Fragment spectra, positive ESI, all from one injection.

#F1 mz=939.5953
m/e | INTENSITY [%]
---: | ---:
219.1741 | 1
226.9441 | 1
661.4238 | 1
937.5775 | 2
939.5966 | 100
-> Tentative composition C49H89NaO13P+. A better scan would help confirm this. Elutes at 8.6 min.
Peak assignments: 939.5966 precursor; 219.1741 C15H23O+

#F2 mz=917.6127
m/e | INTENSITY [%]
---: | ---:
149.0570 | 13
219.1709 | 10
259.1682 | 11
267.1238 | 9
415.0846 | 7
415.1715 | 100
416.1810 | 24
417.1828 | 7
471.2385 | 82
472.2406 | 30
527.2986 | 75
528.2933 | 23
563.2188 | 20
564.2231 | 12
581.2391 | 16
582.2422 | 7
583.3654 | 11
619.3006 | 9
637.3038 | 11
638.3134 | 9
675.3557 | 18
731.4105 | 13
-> Tentatively CC(C)(C)c1cc(CCC(=O)OCC(CO)(COC(=O)CCc2cc(C(C)(C)C)c(O)c(C(C)(C)C)c2)COC(=O)CCc2cc(C(C)(C)C)c(O)c(C(C)(C)C)c2)cc(C(C)(C)C)c1O (C56H84O10, [M+H]+). A better scan would help confirm this. Elutes at 8.6 min.
Peak assignments: 731.4105 C44H59O9+; 675.3557 C40H51O9+; 637.3038 C36H45O10+; 583.3654 C35H51O7+; 581.2391 C32H37O10+; 527.2986 C31H43O7+; 471.2385 C27H35O7+; 267.1238 C14H19O5+; 259.1682 C17H23O2+
Structure candidates for C56H84O10 [M+H]+, most likely first: CC(C)(C)c1cc(CCC(=O)OCC(CO)(COC(=O)CCc2cc(C(C)(C)C)c(O)c(C(C)(C)C)c2)COC(=O)CCc2cc(C(C)(C)C)c(O)c(C(C)(C)C)c2)cc(C(C)(C)C)c1O, p=0.67; something else, p=0.33

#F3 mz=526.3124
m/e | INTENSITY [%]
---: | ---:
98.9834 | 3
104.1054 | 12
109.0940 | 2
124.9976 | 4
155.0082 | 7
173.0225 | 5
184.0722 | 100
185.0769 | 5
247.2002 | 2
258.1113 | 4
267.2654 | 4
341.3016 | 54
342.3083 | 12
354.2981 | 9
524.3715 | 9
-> A weak lead: LPS 18:0, C24H48NO9P, [M+H]+. Elutes at 6.5 min.
Peak assignments: 354.2981 C21H40NO3+; 341.3016 C21H41O3+; 184.0722 C5H15NO4P+; 104.1054 C5H14NO+

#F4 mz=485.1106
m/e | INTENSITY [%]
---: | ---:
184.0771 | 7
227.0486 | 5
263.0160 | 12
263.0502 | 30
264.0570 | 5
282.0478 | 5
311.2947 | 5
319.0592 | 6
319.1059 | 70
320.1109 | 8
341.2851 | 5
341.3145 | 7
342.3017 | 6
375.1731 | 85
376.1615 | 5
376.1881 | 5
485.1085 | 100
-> Tentative composition C23H21F3N2NaO3S+. Another ion of the same compound would help confirm this. Elutes at 7.0 min.

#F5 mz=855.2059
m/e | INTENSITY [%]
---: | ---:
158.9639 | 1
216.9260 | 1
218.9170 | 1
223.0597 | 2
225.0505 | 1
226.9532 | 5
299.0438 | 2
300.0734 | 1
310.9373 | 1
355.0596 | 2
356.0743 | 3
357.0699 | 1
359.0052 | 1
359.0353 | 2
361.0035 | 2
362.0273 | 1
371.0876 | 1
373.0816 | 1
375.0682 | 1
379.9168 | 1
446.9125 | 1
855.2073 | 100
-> Tentative composition C42H40NaO18+. A better scan would help confirm this. Elutes at 9.3 min.
Peak assignments: 855.2073 precursor; 310.9373 C3H3O17+; 225.0505 C12H10NaO3+; 223.0597 C11H11O5+

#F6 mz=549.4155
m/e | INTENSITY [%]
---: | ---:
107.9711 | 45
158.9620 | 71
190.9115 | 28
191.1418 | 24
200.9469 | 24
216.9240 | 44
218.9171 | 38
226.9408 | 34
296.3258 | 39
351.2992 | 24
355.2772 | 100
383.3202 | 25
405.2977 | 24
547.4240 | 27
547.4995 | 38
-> Tentative composition C31H58NaO6+. A better scan would help confirm this. Much of the strong signal is not assigned to this ion. Elutes at 9.2 min.

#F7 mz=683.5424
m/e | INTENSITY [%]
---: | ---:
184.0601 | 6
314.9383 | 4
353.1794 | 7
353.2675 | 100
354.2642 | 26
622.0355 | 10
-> Ion formula C38H76NaO8+; adduct and structure open. A better scan would help confirm this. Elutes at 7.1 min.

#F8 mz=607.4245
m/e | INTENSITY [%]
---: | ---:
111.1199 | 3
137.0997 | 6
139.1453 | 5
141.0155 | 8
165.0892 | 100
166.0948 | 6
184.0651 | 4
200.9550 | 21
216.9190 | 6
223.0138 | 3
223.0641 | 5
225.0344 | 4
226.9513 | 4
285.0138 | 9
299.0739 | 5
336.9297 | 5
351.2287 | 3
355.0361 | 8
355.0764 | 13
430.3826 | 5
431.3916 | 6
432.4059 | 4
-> Tentative composition C35H59O8+. Another ion of the same compound would help confirm this. Elutes at 8.1 min.
Peak assignments: 299.0739 C13H15O8+; 165.0892 C10H13O2+

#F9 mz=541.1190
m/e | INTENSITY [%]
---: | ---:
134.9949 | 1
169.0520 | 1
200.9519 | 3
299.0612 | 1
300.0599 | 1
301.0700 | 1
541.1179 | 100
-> Likely siloxane background ion. A better scan would help confirm this. Elutes at 9.3 min.

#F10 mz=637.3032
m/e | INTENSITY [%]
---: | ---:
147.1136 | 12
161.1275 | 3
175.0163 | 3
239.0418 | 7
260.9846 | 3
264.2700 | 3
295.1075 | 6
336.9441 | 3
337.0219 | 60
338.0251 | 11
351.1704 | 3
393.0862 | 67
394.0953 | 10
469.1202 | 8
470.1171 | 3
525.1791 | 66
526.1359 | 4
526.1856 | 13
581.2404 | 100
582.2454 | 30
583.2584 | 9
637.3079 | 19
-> Tentative composition C33H51O8P2+. Elutes at 7.5 min.
Peak assignments: 637.3079 precursor; 583.2584 C29H45O8P2+ (C4H6 lost); 581.2404 C29H43O8P2+ (C4H8 lost); 525.1791 C25H35O8P2+; 469.1202 C21H27O8P2+; 393.0862 C15H23O8P2+; 239.0418 C4H17O7P2+
Structure candidates for C33H50O8P2 [M+H]+, most likely first: CC(C)(C)c1ccc(OP2(=O)OCC3(CO2)COP(=O)(Oc2ccc(C(C)(C)C)cc2C(C)(C)C)OC3)c(C(C)(C)C)c1, p=0.47; something else, p=0.53

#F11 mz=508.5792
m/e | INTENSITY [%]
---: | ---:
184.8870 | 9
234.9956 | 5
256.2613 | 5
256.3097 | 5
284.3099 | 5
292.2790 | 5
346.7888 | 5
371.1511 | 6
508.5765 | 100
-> Tentative composition C35H74N+. A better scan would help confirm this. Elutes at 8.5 min.

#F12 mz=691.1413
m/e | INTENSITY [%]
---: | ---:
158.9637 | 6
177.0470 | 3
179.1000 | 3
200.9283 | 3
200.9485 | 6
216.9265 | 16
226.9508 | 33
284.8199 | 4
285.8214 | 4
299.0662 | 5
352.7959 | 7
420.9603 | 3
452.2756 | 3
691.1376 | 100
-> Likely inorganic or metal-containing ion. A better scan would help confirm this. Elutes at 9.1 min.

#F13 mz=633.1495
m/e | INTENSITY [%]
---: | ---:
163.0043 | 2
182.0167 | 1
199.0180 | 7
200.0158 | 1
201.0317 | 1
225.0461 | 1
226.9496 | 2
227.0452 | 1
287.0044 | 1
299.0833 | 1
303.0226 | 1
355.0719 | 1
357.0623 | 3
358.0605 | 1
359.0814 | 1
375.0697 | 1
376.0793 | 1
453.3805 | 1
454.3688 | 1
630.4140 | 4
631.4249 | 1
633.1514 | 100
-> Likely siloxane background ion. A better scan would help confirm this. Elutes at 8.1 min.

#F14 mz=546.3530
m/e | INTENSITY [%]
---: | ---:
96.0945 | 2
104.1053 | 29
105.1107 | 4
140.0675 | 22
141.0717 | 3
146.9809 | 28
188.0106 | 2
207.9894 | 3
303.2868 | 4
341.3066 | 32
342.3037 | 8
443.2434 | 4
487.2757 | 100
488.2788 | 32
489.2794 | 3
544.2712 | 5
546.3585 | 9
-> A weak lead: LPC 18:0, C26H54NO7P, [M+Na]+. Elutes at 6.4 min.
Peak assignments: 487.2757 C23H45NaO7P+ (C3H9N lost); 303.2868 C18H39O3+; 146.9809 C2H5NaO4P+; 140.0675 C5H11NNaO2+; 104.1053 C5H14NO+

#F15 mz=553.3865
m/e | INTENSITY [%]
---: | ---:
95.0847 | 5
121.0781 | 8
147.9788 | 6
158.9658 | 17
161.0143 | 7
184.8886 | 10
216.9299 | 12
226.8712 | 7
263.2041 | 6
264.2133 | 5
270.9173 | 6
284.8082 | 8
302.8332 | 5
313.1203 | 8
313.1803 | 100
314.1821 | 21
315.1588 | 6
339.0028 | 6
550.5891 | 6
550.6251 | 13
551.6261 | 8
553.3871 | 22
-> [M+Na]+ of C33H54O5; a weak lead is vitamin e succinate, Cc1c(C)c2c(c(C)c1OC(=O)CCC(=O)O)CCC(C)(CCCC(C)CCCC(C)CCCC(C)C)O2 or something close to it. Elutes at 8.9 min.
Peak assignments: 553.3871 precursor; 313.1803 C20H25O3+; 95.0847 C7H11+
Structure candidates for C33H54O5 [M+Na]+, most likely first: vitamin e succinate, Cc1c(C)c2c(c(C)c1OC(=O)CCC(=O)O)CCC(C)(CCCC(C)CCCC(C)CCCC(C)C)O2, p=0.45; CC(=O)Oc1c(C)c(C)c2c(c1C)CC(OC(C)=O)C(C)(CCCC(C)CCCC(C)CCCC(C)C)O2, p=0.04; something else, p=0.51

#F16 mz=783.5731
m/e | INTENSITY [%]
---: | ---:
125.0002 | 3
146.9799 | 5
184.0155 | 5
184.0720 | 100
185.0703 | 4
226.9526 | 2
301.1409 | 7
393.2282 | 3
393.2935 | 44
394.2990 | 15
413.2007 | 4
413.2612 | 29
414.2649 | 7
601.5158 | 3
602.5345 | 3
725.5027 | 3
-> A weak lead: PC 36:4, C44H80NO8P, [M+H]+. The selected precursor is its M+1 isotope peak. Elutes at 8.2 min.

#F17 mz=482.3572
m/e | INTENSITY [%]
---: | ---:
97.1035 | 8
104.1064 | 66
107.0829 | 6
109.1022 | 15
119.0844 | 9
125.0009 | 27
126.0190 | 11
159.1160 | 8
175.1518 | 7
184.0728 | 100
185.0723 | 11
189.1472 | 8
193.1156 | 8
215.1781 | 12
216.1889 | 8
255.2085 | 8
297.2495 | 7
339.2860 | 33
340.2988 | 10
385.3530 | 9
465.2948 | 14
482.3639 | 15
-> Likely formula C24H52NO6P ([M+H]+, ion C24H53NO6P+). Class: Glycerophospholipids. A better scan would help confirm this. Elutes at 6.0 min.
Peak assignments: 482.3639 precursor; 339.2860 C21H39O3+; 255.2085 C19H27+; 215.1781 C16H23+; 189.1472 C10H21O3+; 184.0728 C5H15NO4P+; 159.1160 C12H15+; 126.0190 C5H4NO3+; 125.0009 C2H6O4P+; 119.0844 C9H11+; 109.1022 C8H13+; 104.1064 C5H14NO+

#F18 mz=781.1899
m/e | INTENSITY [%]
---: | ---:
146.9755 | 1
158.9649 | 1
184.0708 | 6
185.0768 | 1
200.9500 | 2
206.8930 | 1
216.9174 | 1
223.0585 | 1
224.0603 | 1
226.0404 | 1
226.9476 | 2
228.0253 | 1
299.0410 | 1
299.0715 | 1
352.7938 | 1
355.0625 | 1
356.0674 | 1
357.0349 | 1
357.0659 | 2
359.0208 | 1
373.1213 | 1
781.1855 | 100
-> Likely siloxane background ion. A better scan would help confirm this. Elutes at 8.9 min.

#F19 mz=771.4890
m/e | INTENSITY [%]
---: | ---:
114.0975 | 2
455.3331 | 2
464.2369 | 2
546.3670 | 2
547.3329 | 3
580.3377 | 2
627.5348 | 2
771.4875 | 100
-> Likely the lipid PS 34:5 (C40H68NO10P, [M+NH4]+). A better scan would help confirm this. Elutes at 6.5 min.
Peak assignments: 771.4875 precursor; 580.3377 C31H51NO7P+; 464.2369 C21H39NO8P+

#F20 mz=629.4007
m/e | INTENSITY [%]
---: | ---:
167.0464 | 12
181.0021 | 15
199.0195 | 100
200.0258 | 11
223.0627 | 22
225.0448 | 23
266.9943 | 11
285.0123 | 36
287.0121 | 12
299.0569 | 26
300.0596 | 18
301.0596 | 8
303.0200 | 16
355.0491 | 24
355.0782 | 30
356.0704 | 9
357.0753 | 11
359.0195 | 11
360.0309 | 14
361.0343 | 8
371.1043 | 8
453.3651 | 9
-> Tentative composition C35H58NaO8+. A better scan would help confirm this. Elutes at 8.1 min.

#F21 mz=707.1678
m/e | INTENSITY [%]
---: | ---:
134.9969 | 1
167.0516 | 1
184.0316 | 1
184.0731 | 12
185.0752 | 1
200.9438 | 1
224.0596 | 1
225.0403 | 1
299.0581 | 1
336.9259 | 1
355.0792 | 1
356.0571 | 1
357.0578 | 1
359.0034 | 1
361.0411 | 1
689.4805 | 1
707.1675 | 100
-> Likely siloxane background ion. A better scan would help confirm this. Elutes at 8.5 min.

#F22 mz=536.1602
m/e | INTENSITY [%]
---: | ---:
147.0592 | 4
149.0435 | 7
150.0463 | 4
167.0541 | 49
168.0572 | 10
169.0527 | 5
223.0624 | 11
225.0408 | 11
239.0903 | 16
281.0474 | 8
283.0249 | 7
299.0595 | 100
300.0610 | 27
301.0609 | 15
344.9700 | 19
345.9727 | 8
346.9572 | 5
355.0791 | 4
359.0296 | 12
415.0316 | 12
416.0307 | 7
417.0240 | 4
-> Likely siloxane background ion. Elutes at 9.3 min.

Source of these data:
Source given for the study: animalia
MS platform: maXis
Preparation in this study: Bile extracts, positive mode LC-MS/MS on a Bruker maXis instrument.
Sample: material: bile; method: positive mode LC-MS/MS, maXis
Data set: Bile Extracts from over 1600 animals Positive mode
